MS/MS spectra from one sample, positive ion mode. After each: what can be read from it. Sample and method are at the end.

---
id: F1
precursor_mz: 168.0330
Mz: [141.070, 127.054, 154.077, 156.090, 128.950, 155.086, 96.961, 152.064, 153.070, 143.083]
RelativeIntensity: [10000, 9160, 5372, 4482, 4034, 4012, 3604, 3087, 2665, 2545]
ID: Unassigned. Elutes at 5.2 min.

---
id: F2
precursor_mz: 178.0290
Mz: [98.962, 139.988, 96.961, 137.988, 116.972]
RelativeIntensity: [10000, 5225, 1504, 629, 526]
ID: Likely inorganic or metal-containing ion. Elutes at 5.2 min.

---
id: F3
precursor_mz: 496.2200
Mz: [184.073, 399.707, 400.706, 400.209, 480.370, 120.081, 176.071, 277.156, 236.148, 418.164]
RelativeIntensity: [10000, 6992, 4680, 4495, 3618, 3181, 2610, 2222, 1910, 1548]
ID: Fragments with one fitting formula: 120.081 C8H10N+. Possible markers: 120.081 (phenylalanine immonium). Elutes at 5.2 min.

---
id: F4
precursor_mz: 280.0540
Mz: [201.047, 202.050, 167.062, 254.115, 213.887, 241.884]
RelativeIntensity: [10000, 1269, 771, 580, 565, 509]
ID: Candidate ion formulas, none certain: C14H12ClFNO2+, score 0.20. Elutes at 5.3 min.

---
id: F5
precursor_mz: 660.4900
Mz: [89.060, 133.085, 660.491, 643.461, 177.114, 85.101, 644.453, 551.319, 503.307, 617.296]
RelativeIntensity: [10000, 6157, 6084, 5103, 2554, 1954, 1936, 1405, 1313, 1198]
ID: Ion formula probably C32H70NO12+. This spectrum alone may not be enough to confirm it. Elutes at 5.3 min.
Peak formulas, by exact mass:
  660.491: C32H70NO12+ precursor
  643.461: C32H67O12+ (NH3 lost)
  503.307: C22H47O12+ (C10H23N lost)
  177.114: C11H15NO+•
  133.085: C6H13O3+
  89.060: C4H9O2+
  85.101: C6H13+

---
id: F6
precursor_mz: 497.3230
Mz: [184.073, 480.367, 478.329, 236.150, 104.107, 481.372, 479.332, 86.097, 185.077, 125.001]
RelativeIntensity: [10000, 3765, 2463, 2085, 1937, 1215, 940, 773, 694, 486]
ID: Fragments with one fitting formula: 104.107 C5H14NO+, 86.097 C5H12N+. Possible markers: 104.107 (choline). Elutes at 5.3 min.

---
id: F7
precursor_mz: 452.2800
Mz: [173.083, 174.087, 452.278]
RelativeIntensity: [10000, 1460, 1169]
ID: Candidate ion formulas, none certain: C28H38NO4+, score 0.40. Elutes at 5.4 min.

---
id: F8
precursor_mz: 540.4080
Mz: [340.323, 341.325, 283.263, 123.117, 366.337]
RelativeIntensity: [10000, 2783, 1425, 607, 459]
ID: Candidate ion formulas, none certain: C34H54NO4+, score 0.18; C31H58NO4S+, score 0.12. Fragments with one fitting formula: 123.117 C9H15+. Elutes at 5.5 min.

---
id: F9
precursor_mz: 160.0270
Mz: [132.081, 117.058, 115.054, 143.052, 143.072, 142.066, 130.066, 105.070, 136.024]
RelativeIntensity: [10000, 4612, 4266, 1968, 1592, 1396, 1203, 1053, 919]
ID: Not annotated. Elutes at 5.5 min.

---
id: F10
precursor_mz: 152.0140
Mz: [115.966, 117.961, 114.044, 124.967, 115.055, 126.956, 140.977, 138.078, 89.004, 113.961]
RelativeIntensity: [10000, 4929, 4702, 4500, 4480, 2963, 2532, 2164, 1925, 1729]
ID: Likely inorganic or metal-containing ion. Elutes at 5.6 min.

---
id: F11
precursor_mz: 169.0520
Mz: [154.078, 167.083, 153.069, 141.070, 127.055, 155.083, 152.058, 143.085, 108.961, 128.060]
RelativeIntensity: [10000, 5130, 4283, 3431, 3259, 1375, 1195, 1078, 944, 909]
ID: Fragments with one fitting formula: 127.055 C10H7+. Elutes at 5.6 min.

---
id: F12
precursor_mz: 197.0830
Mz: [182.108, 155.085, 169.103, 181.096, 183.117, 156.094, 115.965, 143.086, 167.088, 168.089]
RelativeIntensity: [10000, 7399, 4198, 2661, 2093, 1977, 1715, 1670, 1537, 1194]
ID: Fragments with one fitting formula: 155.085 C12H11+, 143.086 C11H11+. Elutes at 5.6 min.

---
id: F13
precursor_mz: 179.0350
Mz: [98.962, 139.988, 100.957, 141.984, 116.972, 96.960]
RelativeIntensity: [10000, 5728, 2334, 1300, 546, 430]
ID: Likely inorganic or metal-containing ion. Elutes at 5.6 min.

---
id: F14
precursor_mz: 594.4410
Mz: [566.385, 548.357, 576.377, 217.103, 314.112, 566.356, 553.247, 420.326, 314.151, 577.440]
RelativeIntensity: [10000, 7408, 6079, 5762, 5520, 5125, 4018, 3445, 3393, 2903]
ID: Unknown. Elutes at 5.7 min.

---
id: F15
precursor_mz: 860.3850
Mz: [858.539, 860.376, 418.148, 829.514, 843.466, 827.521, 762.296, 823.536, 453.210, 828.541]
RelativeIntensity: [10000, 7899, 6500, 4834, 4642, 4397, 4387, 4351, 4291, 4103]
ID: No confident match or formula. Elutes at 5.7 min.

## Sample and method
Source: Lecanicillium psalliotae
Instrument: Xevo TQ MS
Strain: H35
Medium: coffee
Title: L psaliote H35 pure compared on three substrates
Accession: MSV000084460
